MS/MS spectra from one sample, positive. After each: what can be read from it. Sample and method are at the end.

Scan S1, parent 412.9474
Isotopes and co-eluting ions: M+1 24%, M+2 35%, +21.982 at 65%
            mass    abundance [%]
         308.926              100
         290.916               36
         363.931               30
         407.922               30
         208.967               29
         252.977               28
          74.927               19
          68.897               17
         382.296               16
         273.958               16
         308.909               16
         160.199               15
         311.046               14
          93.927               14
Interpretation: Likely inorganic or metal-containing ion. Confidence 0.65. Eluted at 784 s. Energy setting: 35.

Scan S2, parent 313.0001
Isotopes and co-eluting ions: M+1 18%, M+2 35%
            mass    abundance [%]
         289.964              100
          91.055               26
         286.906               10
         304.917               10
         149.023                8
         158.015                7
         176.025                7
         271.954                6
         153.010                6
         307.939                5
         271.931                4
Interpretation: Low-mass fragments fit 149.023 C8H5O3+, 91.055 C7H7+. Possible markers: 91.055 (benzyl or tropylium). Eluted at 785 s. Energy setting: 35.

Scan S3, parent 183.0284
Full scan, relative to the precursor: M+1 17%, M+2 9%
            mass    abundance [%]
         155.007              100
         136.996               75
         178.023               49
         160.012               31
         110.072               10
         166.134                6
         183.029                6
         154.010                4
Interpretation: Unassigned. Eluted at 785 s. Energy setting: 35.

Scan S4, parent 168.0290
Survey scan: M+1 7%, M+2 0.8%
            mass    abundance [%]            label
         168.029              100 C7H6NO4+ (precursor)
         140.034               77       C6H6NO3+
          94.029                5        C5H4NO+
         112.040                4       C5H6NO2+
Interpretation: Tentatively 2,6-Pyridinedicarboxylic acid, O=C(O)c1cccc(C(=O)O)n1 (C7H5NO4, [M+H]+). Confidence 0.52. Eluted at 786 s. Energy setting: 35.
Possible structures for C7H5NO4 [M+H]+ (probability): 2,6-Pyridinedicarboxylic acid, O=C(O)c1cccc(C(=O)O)n1 0.52; 6-formyl-5-hydroxypyridine-2-carboxylic acid, O=Cc1nc(C(=O)O)ccc1O 0.05; 6-formyl-4-oxo-1H-pyridine-2-carboxylic acid, O=Cc1cc(=O)cc(C(=O)O)[nH]1 0.03; none of these 0.40

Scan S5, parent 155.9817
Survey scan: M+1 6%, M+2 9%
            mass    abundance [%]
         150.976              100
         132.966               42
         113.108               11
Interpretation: Likely inorganic or metal-containing ion. Confidence 0.80. Eluted at 786 s. Energy setting: 35.

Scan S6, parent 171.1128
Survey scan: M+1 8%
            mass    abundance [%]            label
         171.113              100 C8H15N2O2+ (precursor)
         125.108               56       C7H13N2+
          89.072               13       C3H9N2O+
          72.045               10        C3H6NO+
          98.985                7
         125.010                5
         124.007                4
          83.086                3         C6H11+
         148.944                3
Interpretation: Likely formula C8H14N2O2 ([M+H]+, ion C8H15N2O2+). Confidence 0.82. Eluted at 787 s. Energy setting: 35.

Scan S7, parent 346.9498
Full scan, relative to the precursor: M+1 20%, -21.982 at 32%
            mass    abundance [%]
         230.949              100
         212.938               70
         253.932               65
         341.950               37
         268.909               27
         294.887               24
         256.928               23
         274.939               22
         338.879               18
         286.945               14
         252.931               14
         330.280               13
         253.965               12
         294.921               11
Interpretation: Likely inorganic or metal-containing ion. Confidence 0.80. Eluted at 787 s. Energy setting: 35.

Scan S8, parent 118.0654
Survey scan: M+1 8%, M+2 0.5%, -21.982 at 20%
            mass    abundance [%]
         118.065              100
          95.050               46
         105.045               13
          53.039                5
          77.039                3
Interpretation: Best ion formula, uncertain: C8H8N+. Eluted at 788 s. Energy setting: 35.

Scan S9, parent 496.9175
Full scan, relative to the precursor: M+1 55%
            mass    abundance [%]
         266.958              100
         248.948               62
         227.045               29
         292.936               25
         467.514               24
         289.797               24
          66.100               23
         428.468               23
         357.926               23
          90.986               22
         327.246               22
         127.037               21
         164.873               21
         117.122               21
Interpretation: Likely inorganic or metal-containing ion. A better scan would help confirm this. Confidence 0.78. Eluted at 789 s. Energy setting: 35.

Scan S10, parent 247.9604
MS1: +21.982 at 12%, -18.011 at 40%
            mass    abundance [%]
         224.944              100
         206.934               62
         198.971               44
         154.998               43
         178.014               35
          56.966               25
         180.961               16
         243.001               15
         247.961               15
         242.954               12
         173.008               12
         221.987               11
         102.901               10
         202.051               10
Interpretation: Likely inorganic or metal-containing ion. A better scan would help confirm this. Confidence 0.78. Eluted at 789 s. Energy setting: 35.

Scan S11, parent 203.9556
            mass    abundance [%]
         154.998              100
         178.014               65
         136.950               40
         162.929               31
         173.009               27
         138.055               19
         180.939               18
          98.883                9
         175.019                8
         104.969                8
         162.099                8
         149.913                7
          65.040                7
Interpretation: Likely inorganic or metal-containing ion. A better scan would help confirm this. Confidence 0.78. Eluted at 790 s. Energy setting: 35.

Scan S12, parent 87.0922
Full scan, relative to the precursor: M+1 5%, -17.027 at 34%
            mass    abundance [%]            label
          70.066              100         C4H8N+
          87.092               20 C4H11N2+ (precursor)
Interpretation: Likely formula C4H10N2 ([M+H]+, ion C4H11N2+). Confidence 0.85. Eluted at 791 s. Energy setting: 35.
Possible structures for C4H10N2 [M+H]+ (probability): 2-methylprop-1-ene-1,1-diamine, CC(C)=C(N)N 0.11; 1-imino-2-methylpropan-2-amine, CC(C)(N)C=N 0.04; but-3-ene-1,1-diamine, C=CCC(N)N 0.04; 2-(methylideneamino)propan-2-amine, C=NC(C)(C)N 0.04; pyrrolidin-3-amine, NC1CCNC1 0.03; none of these 0.74

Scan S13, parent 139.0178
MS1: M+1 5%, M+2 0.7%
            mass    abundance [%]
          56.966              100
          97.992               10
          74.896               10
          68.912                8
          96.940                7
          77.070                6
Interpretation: Likely inorganic or metal-containing ion. Confidence 0.65. Eluted at 791 s. Energy setting: 35.

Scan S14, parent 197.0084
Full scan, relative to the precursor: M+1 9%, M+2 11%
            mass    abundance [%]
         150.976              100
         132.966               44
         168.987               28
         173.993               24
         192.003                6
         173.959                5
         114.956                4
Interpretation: Likely inorganic or metal-containing ion. Confidence 0.80. Eluted at 792 s. Energy setting: 35.

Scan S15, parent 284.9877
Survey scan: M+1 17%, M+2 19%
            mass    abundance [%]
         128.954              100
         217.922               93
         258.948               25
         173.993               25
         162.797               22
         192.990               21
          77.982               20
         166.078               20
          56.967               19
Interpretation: Likely inorganic or metal-containing ion. Confidence 0.65. Eluted at 792 s. Energy setting: 35.

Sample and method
Mass spectrometer: Q Exactive
Method: HILIC positive mode DDA
Run type: standard
Material: standard mix of compounds in water
Sample: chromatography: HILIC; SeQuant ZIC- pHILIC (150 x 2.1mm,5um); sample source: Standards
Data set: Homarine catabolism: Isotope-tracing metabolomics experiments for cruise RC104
